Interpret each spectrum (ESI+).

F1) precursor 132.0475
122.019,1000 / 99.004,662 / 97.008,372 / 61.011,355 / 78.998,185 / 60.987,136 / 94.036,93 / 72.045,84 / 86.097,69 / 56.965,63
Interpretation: Tentative composition C5H10NOS+. Some main peaks are unassigned, so the spectrum may be mixed. Eluted at 1418 s.

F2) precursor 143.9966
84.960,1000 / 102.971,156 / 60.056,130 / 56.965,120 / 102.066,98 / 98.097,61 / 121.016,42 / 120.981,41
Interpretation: Likely inorganic or metal-containing ion. Eluted at 1415 s.

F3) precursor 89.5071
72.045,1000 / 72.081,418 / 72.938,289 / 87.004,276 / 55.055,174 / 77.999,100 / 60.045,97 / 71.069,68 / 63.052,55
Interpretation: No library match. No confident formula. Eluted at 1418 s.

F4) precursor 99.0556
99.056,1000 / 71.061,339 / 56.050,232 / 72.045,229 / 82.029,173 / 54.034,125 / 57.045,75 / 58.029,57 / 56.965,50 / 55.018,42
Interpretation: Likely formula C4H6N2O ([M+H]+, ion C4H7N2O+). Eluted at 1415 s.
Chance of each structure for C4H6N2O [M+H]+: 3-amino-1,3-dihydropyrrol-2-one, NC1C=CNC1=O, p=5% | 4,6-dihydro-1H-pyridazin-5-one, O=C1CC=NNC1, p=4% | 2,5-diazabicyclo[2.2.0]hexan-3-one, O=C1NC2CNC12, p=3% | 4-iminopyrrolidin-2-one, N=C1CNC(=O)C1, p=3% | 1,5-diazaspiro[2.3]hexan-4-one, O=C1NCC12CN2, p=3% | none of these, p=82%
Fragment ions: m/z 54.034 C3H4N+ | m/z 55.018 C3H3O+ | m/z 56.050 C3H6N+ | m/z 57.045 C2H5N2+ | m/z 58.029 C2H4NO+ | m/z 71.061 C3H7N2+ | m/z 72.045 C3H6NO+ | m/z 82.029 C4H4NO+ | m/z 99.056 C4H7N2O+ precursor

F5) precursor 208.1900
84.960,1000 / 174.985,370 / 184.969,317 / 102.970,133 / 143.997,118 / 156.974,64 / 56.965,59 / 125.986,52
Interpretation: Likely inorganic or metal-containing ion. Eluted at 1416 s.

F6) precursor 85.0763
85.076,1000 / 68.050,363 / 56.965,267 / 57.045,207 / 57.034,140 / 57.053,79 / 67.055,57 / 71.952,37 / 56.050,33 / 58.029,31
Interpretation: Likely formula C4H8N2 ([M+H]+, ion C4H9N2+). Eluted at 1418 s.

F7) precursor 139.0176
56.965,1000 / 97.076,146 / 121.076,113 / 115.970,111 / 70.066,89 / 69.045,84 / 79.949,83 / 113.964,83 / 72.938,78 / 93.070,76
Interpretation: Likely inorganic or metal-containing ion. A better scan would help confirm this. Eluted at 1420 s.

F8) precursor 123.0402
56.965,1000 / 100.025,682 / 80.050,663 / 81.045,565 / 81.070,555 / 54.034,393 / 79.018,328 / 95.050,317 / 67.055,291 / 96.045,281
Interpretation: Probably not a sample metabolite as such: magnesium adduct ion, MgC4H7N2O+. A better scan would help confirm this. Eluted at 1417 s.

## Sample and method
Sample origin: Arabidopsis thaliana
Instrument: Q Exactive
Study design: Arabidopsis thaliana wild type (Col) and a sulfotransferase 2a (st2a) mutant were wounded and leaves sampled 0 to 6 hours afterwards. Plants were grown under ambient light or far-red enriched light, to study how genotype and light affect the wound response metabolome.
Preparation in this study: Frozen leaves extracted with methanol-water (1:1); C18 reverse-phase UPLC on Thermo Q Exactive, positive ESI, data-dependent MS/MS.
Sample metadata: extract: methanol-water (1:1); genotype: wild type (Col); method: C18 reverse phase, positive ESI, Q Exactive; material: leaves; treatment: wounding; setting: ambient light; time: 0 h after wounding
Title: Athaliana WT mutant 0-6h positive mode
Repository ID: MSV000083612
